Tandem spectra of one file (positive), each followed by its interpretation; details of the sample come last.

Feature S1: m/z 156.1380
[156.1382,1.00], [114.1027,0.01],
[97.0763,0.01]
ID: Composition C9H18NO+; not identified further. This ion alone may not settle the call. It comes off at 506 s. Collision energy 30.

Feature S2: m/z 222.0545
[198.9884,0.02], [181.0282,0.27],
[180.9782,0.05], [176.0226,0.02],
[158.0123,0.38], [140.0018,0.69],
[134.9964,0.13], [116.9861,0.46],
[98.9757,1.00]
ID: Reads as calcium adduct ion (CaC8H12N3O2+). It comes off at 507 s. Collision energy 30.

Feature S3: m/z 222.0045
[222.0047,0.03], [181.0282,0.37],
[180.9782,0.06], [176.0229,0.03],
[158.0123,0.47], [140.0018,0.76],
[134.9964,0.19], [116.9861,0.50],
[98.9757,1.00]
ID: Reads as calcium adduct ion (CaC6H9NO4Na+). The spectrum may be mixed. It comes off at 507 s. Collision energy 30.

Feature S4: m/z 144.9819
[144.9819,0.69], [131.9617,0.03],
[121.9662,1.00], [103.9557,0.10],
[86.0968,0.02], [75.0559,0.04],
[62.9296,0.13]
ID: Reads as inorganic or metal-containing ion. It comes off at 508 s. Collision energy 30.

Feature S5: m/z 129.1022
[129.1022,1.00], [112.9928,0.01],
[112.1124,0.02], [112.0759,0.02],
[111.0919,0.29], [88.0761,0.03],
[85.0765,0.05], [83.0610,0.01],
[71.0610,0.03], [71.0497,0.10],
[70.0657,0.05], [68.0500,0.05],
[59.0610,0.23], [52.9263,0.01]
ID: Ion C6H13N2O+, likely [M+H]+ of C6H12N2O; structure open. It comes off at 508 s. Collision energy 30.
Fragment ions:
59.0610 C2H7N2+ (C4H6O lost)
68.0500 C4H6N+ (C2H7NO lost)
70.0657 C4H8N+ (C2H5NO lost)
71.0497 C4H7O+ (C2H6N2 lost)
71.0610 C3H7N2+ (C3H6O lost)
85.0765 C4H9N2+ (C2H4O lost)
88.0761 C4H10NO+ (C2H3N lost)
111.0919 C6H11N2+ (H2O lost)
112.0759 C6H10NO+ (NH3 lost)
129.1022 C6H13N2O+ precursor

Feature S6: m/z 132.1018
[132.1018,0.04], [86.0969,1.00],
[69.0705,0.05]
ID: Ion C6H14NO2+, likely [M+H]+ of C6H13NO2; structure open. Class: Carboxylic acids and derivatives. It comes off at 509 s. Collision energy 30.
Structure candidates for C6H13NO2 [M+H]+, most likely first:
Leucine, CC(C)CC(N)C(=O)O, p=32%
Isoleucine, CCC(C)C(N)C(=O)O, p=8%
Norleucine, CCCCC(N)C(=O)O, p=3%
none of these, p=57%
Fragment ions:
69.0705 C5H9+ (CH5NO2 lost)
86.0969 C5H12N+ (CH2O2 lost)
132.1018 C6H14NO2+ precursor

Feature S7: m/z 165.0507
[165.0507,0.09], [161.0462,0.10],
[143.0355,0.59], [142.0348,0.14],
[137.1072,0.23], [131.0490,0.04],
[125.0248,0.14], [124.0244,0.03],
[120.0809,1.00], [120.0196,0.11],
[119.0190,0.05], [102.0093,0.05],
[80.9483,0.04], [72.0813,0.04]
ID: Best ion formula, uncertain: C5H13N2S2+. This ion alone may not settle the call. Much of the strong signal is not assigned to this ion. It comes off at 509 s. Collision energy 30.

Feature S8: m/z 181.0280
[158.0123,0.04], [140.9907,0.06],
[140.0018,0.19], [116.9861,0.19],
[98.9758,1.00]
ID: Reads as calcium adduct ion (CaC6H9N2O2+). It comes off at 509 s. Collision energy 30.

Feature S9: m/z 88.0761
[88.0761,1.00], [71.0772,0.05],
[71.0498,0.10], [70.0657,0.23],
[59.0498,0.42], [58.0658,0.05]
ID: Best ion formula, uncertain: C4H10NO+. It comes off at 509 s. Collision energy 30.
Structure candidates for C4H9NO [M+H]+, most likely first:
3-ethyloxiran-2-amine, CCC1OC1N, p=14%
3,3-dimethyloxiran-2-amine, CC1(C)OC1N, p=12%
Isobutyramide, CC(C)C(N)=O, p=9%
none of these, p=65%
Fragment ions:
58.0658 C3H8N+ (CH2O lost)
59.0498 C3H7O+ (CH3N lost)
70.0657 C4H8N+ (H2O lost)
71.0498 C4H7O+ (NH3 lost)
88.0761 C4H10NO+ precursor

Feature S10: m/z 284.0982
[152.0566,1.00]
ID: Ion C10H14N5O5+, likely [M+H]+ of C10H13N5O5; structure open. It comes off at 510 s. Collision energy 30.
Structure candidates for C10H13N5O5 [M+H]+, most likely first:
Guanosine, Nc1nc2c(ncn2C2OC(CO)C(O)C2O)c(=O)[nH]1, p=32%
Crotonoside, Nc1nc(O)nc2c1ncn2C1OC(CO)C(O)C1O, p=5%
none of these, p=63%
Fragment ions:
152.0566 C5H6N5O+

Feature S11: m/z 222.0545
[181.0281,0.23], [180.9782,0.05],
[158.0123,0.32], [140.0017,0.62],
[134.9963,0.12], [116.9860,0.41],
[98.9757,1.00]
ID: Reads as calcium adduct ion (CaC8H12N3O2+). It comes off at 511 s. Collision energy 30.

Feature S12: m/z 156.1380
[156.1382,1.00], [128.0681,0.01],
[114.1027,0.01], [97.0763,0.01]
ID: Composition C9H18NO+; not identified further. This ion alone may not settle the call. It comes off at 511 s. Collision energy 30.

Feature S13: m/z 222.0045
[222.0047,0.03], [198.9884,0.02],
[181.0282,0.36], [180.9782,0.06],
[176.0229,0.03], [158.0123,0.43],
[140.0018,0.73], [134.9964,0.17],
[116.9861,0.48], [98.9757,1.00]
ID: Reads as calcium adduct ion (CaC6H9NO4Na+). The spectrum may be mixed. It comes off at 511 s. Collision energy 30.

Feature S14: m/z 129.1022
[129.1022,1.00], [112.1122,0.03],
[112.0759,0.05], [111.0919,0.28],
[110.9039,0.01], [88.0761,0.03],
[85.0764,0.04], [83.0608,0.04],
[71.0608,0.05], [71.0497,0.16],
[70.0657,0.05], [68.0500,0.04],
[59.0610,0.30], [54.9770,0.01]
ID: Ion C6H13N2O+, likely [M+H]+ of C6H12N2O; structure open. It comes off at 512 s. Collision energy 30.
Fragment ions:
59.0610 C2H7N2+ (C4H6O lost)
68.0500 C4H6N+ (C2H7NO lost)
70.0657 C4H8N+ (C2H5NO lost)
71.0497 C4H7O+ (C2H6N2 lost)
71.0608 C3H7N2+ (C3H6O lost)
83.0608 C4H7N2+ (C2H6O lost)
85.0764 C4H9N2+ (C2H4O lost)
88.0761 C4H10NO+ (C2H3N lost)
111.0919 C6H11N2+ (H2O lost)
112.0759 C6H10NO+ (NH3 lost)
129.1022 C6H13N2O+ precursor

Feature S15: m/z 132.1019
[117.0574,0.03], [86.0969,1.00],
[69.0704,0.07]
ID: [M+H]+ of C6H13NO2; a weak lead is Isoleucine, CCC(C)C(N)C(=O)O or something close to it. Class: Carboxylic acids and derivatives. It comes off at 512 s. Collision energy 30.
Structure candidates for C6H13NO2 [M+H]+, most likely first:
Isoleucine, CCC(C)C(N)C(=O)O, p=53%
Leucine, CC(C)CC(N)C(=O)O, p=9%
Norleucine, CCCCC(N)C(=O)O, p=3%
none of these, p=35%
Fragment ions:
69.0704 C5H9+ (CH5NO2 lost)
86.0969 C5H12N+ (CH2O2 lost)

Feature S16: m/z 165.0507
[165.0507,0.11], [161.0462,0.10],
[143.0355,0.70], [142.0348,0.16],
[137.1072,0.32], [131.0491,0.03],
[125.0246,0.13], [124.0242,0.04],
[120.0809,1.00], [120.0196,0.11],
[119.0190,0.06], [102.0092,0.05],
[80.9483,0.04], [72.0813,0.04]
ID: Best ion formula, uncertain: C5H13N2S2+. This ion alone may not settle the call. Much of the strong signal is not assigned to this ion. It comes off at 513 s. Collision energy 30.

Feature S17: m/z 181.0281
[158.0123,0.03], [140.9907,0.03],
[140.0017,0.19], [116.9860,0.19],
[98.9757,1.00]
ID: Reads as calcium adduct ion (CaC6H9N2O2+). It comes off at 513 s. Collision energy 30.

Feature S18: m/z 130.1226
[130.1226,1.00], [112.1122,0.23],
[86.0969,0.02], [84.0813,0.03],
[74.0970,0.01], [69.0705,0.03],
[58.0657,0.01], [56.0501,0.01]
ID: Likely OCCN1CCCCC1 (C7H15NO, [M+H]+). Class: Piperidines. It comes off at 513 s. Collision energy 30.
Structure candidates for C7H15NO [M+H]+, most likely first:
OCCN1CCCCC1, p=82%
none of these, p=18%
Fragment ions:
56.0501 C3H6N+ (C4H10O lost)
69.0705 C5H9+ (C2H7NO lost)
84.0813 C5H10N+ tetrahydropyridinium (piperidine type)
86.0969 C5H12N+ (C2H4O lost)
112.1122 C7H14N+ (H2O lost)
130.1226 C7H16NO+ precursor

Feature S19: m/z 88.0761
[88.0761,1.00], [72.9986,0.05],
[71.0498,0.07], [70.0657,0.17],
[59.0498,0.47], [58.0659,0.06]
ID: Ion C4H10NO+, likely [M+H]+ of C4H9NO; structure open. It comes off at 513 s. Collision energy 30.
Structure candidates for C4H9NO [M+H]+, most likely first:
Morpholine, C1COCCN1, p=25%
Isobutyramide, CC(C)C(N)=O, p=13%
3,3-dimethylaziridin-2-ol, CC1(C)NC1O, p=7%
3-aminobut-3-en-2-ol, C=C(N)C(C)O, p=7%
2,3,3-trimethyloxaziridine, CN1OC1(C)C, p=5%
none of these, p=43%
Fragment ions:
58.0659 C3H8N+ (CH2O lost)
59.0498 C3H7O+ (CH3N lost)
70.0657 C4H8N+ (H2O lost)
71.0498 C4H7O+ (NH3 lost)
88.0761 C4H10NO+ precursor

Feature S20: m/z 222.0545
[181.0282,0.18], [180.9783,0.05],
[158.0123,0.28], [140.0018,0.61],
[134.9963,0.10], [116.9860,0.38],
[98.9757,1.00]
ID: Reads as calcium adduct ion (CaC8H12N3O2+). It comes off at 514 s. Collision energy 30.

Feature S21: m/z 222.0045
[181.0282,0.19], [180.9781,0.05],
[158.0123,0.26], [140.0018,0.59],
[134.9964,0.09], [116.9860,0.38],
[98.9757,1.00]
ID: Reads as calcium adduct ion (CaC6H9NO4Na+). The spectrum may be mixed. It comes off at 515 s. Collision energy 30.

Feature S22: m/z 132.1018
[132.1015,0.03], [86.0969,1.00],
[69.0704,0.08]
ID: Ion C6H14NO2+, likely [M+H]+ of C6H13NO2; structure open. It comes off at 516 s. Collision energy 30.
Structure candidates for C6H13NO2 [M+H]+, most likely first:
Leucine, CC(C)CC(N)C(=O)O, p=32%
Isoleucine, CCC(C)C(N)C(=O)O, p=10%
Norleucine, CCCCC(N)C(=O)O, p=4%
none of these, p=54%
Fragment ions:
69.0704 C5H9+ (CH5NO2 lost)
86.0969 C5H12N+ (CH2O2 lost)
132.1015 C6H14NO2+ precursor

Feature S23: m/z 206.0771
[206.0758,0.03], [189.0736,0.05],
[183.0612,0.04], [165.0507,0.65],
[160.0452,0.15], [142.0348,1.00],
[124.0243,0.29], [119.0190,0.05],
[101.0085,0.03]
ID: Reads as magnesium adduct ion (MgC8H12N3O2+). It comes off at 516 s. Collision energy 30.

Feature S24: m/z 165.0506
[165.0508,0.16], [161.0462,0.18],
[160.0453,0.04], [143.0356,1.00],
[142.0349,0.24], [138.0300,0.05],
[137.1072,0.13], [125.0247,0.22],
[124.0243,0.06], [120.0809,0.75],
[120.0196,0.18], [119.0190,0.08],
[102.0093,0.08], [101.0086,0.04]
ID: Best ion formula, uncertain: C5H13N2S2+. This ion alone may not settle the call. Much of the strong signal is not assigned to this ion. It comes off at 516 s. Collision energy 30.

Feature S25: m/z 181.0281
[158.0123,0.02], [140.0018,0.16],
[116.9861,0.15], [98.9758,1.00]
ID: Reads as calcium adduct ion (CaC6H9N2O2+). It comes off at 517 s. Collision energy 30.

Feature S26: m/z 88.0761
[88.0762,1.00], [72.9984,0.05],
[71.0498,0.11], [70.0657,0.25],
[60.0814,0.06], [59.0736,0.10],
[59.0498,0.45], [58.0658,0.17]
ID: Ion C4H10NO+, likely [M+H]+ of C4H9NO; structure open. It comes off at 517 s. Collision energy 30.
Structure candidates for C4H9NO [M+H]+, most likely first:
Morpholine, C1COCCN1, p=25%
Isobutyramide, CC(C)C(N)=O, p=13%
3,3-dimethylaziridin-2-ol, CC1(C)NC1O, p=7%
3-aminobut-3-en-2-ol, C=C(N)C(C)O, p=7%
2,3,3-trimethyloxaziridine, CN1OC1(C)C, p=5%
none of these, p=43%
Fragment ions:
58.0658 C3H8N+ (CH2O lost)
59.0498 C3H7O+ (CH3N lost)
60.0814 C3H10N+ (CO lost)
70.0657 C4H8N+ (H2O lost)
71.0498 C4H7O+ (NH3 lost)
88.0762 C4H10NO+ precursor

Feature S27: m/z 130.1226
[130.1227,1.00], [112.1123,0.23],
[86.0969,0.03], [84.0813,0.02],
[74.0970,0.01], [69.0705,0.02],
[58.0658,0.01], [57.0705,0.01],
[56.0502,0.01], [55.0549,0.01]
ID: Likely OCCN1CCCCC1 (C7H15NO, [M+H]+). It comes off at 517 s. Collision energy 30.
Structure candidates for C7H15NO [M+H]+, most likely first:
OCCN1CCCCC1, p=82%
none of these, p=18%
Fragment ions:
56.0502 C3H6N+ (C4H10O lost)
58.0658 C3H8N+ (C4H8O lost)
69.0705 C5H9+ (C2H7NO lost)
84.0813 C5H10N+ tetrahydropyridinium (piperidine type)
86.0969 C5H12N+ (C2H4O lost)
112.1123 C7H14N+ (H2O lost)
130.1227 C7H16NO+ precursor

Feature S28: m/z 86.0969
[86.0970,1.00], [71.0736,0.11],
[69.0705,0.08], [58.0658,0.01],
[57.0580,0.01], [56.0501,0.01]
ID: Best ion formula, uncertain: C5H12N+. It comes off at 518 s. Collision energy 30.
Structure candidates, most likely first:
n,n,n-trimethylethenaminium, C=C[N+](C)(C)C as [M]+, p=17%
diethyl(methanidylidene)azanium, [CH-]=[N+](CC)CC as [M+H]+, p=7%
N-ethenyl-N-methylethanamine, C=CN(C)CC as [M+H]+, p=3%
none of these, p=73%
Fragment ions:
56.0501 C3H6N+ (C2H6 lost)
58.0658 C3H8N+ (C2H4 lost)
69.0705 C5H9+ (NH3 lost)
86.0970 C5H12N+ precursor

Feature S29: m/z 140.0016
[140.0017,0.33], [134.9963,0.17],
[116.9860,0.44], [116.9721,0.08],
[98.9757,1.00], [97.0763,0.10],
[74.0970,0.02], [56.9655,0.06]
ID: Reads as inorganic or metal-containing ion. It comes off at 518 s. Collision energy 30.

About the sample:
Species: Mus musculus
Acquired on: Thermo Q Exactive HF-X Orbitrap
Sample metadata: treatment: fed (control); material: Liver; method: HILIC positive mode; genotype: wild type; extract: acetonitrile/methanol/water 4/4/2
Dataset: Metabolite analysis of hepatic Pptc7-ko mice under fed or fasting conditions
